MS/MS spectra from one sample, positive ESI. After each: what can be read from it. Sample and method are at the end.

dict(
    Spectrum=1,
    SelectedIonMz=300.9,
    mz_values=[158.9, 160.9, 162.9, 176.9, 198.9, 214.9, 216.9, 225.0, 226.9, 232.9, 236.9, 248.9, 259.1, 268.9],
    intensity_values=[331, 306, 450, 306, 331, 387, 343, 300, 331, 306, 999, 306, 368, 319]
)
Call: Likely inorganic or metal-containing ion. Estimated probability 0.65. tR 13.3 min.

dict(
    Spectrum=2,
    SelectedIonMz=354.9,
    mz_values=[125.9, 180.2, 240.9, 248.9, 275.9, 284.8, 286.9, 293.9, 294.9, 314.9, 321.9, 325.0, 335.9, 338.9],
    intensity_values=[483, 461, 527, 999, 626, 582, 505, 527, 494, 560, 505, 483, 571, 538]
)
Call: Likely inorganic or metal-containing ion. Estimated probability 0.65. tR 13.9 min.

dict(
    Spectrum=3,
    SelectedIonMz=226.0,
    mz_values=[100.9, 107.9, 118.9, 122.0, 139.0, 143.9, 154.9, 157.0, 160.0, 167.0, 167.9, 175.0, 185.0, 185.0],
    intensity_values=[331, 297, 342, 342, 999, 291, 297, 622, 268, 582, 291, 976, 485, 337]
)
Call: Likely inorganic or metal-containing ion. Estimated probability 0.65. tR 13.4 min.

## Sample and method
Organism listed for the study: Bryozoan and Tunicates
Acquired on: maXis
Study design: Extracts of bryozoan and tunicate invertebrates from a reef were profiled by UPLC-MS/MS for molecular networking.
Preparation in this study: Invertebrate extracts analysed by UPLC-MS/MS on a maXis instrument.
Material: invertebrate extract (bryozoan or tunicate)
Method: UPLC-MS/MS, maXis
Study: Moorea Reef Invertebrate Interactions UPLC MS/MS
